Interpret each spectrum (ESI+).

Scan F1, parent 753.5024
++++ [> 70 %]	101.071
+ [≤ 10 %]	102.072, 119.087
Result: Tentative composition C40H75NaO9P+. This ion alone may not settle the call. Some main peaks are unassigned, so the spectrum may be mixed. RT = 19.5 min

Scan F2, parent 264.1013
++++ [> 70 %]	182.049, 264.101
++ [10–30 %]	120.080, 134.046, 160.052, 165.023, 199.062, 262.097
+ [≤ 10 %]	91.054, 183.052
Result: By mass alone: 134.046 C5H4N5+, 91.054 C7H7+. No confident formula. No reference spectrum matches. RT = 4.6 min

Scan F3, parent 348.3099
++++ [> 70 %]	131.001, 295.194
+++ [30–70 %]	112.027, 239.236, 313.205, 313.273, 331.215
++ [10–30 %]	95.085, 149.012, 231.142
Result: Ion formula C19H42NO4+; adduct and structure open. Some main peaks are unassigned, so the spectrum may be mixed. RT = 14.7 min

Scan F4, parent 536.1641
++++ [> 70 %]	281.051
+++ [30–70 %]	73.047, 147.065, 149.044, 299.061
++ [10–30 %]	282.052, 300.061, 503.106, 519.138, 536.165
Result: Mass differences fit NH3 to 519.138. By mass alone: 149.044 C5H9O5+, 147.065 C6H11O4+. No confident formula. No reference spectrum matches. RT = 20.8 min

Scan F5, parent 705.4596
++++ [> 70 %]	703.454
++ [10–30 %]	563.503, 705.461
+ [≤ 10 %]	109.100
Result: Tentative composition C42H64NaO7+. What was isolated is the M+2 isotope of that ion. Confidence 0.55. RT = 20.3 min

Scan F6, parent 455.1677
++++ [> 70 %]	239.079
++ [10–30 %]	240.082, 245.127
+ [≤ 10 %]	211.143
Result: Tentative composition C24H24N4NaO4+. Confidence 0.58. RT = 4.6 min.
Peaks: 245.127: C14H17N2O2+; 239.079: C12H12N2NaO2+

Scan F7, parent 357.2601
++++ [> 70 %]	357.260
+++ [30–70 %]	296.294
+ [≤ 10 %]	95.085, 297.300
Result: Ion formula C18H38NaO5+; adduct and structure open. This ion alone may not settle the call. RT = 11.6 min

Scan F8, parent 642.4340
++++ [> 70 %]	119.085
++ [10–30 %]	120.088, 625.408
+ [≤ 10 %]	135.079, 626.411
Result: Mass differences fit NH3 to 625.408. Ranked ion formulas (unconfirmed): C38H60NO7+ (64% of fragment height). Assuming C38H60NO7+: peaks explained: 625.408 C38H57O7+, 135.079 C9H11O+, 119.085 C9H11+. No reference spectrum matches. RT = 18.6 min

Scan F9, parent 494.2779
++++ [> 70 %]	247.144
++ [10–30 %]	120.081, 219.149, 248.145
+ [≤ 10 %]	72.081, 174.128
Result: By mass alone: 174.128 C12H16N+, 120.081 C8H10N+. No confident formula. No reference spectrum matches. RT = 5.4 min

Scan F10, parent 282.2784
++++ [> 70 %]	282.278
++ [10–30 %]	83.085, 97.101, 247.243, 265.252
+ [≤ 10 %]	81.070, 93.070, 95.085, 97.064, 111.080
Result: Ion C18H36NO+, likely [M+H]+ of C18H35NO; structure open. Class: Fatty Acyls. Confidence 0.77. RT = 14.8 min.
Peaks: 282.278: precursor; 265.252: C18H33O+ (loss of NH3); 247.243: C18H31+ (loss of H2O + NH3); 111.080: C7H11O+; 97.101: C7H13+; 97.064: C6H9O+; 95.085: C7H11+; 93.070: C7H9+; 83.085: C6H11+; 81.070: C6H9+

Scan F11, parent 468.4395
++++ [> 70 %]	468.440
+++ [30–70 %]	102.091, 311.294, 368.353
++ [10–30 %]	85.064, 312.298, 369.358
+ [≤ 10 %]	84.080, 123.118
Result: [M+H]+ of C29H57NO3; a weak lead is CCCCCCCCCCCCCCCCCC(=O)OCCN1C(C)(C)CC(O)CC1(C)C or something close to it. Class: Fatty Acyls. Confidence 0.60. RT = 15.1 min.
Peaks: 468.440: precursor; 311.294: C20H39O2+; 123.118: C9H15+; 102.091: C5H12NO+; 85.064: C5H9O+; 84.080: C5H10N+
Candidates for C29H57NO3 [M+H]+, with the chance of each: CCCCCCCCCCCCCCCCCC(=O)OCCN1C(C)(C)CC(O)CC1(C)C: 60%; something else: 40%

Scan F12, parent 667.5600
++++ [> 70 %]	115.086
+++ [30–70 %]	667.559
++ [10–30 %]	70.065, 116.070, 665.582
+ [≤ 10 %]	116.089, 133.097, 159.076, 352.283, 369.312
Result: Ion C39H75N2O6+, likely [M+H]+ of C39H74N2O6; structure open. Class: Carboxylic acids and derivatives. Confidence 0.86. RT = 22.5 min.
Peaks: 667.559: precursor; 159.076: C6H11N2O3+; 133.097: C5H13N2O2+; 116.070: C5H10NO2+; 115.086: C5H11N2O+; 70.065: C4H8N+
Candidates for C39H74N2O6 [M+H]+, with the chance of each: CCCCCCC=CCCCCCCCC(O)CC(=O)OC(CCCCCCCCCCCCC)CC(=O)NC(CCCN)C(=O)O (in silico): 11%; something else: 89%

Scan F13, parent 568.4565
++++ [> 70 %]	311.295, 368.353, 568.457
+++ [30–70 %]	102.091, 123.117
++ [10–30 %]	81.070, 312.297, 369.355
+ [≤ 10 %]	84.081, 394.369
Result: Ion C33H62NO6+, likely [M+H]+ of C33H61NO6; structure open. Class: Fatty Acyls. Confidence 0.97. RT = 15.3 min.
Peaks: 568.457: precursor; 311.295: C20H39O2+; 123.117: C9H15+; 102.091: C5H12NO+; 84.081: C5H10N+; 81.070: C6H9+
Candidates for C33H61NO6 [M+H]+, with the chance of each: CCCCCCCCCCCCCCCCCC(=O)OCCN1C(C)(C)CC(OC(=O)CCC(=O)O)CC1(C)C (in silico): 22%; something else: 78%

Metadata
Source: Burkholderia
Acquired on: impact
Preparation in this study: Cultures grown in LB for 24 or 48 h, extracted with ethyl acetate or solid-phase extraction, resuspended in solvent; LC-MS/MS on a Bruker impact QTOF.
Medium: LB
Extract: ethyl acetate
Strain: Burkholderia multivorans CF-2
Time: 48 h
Dataset: Burkholderia trimethoprim LB
MassIVE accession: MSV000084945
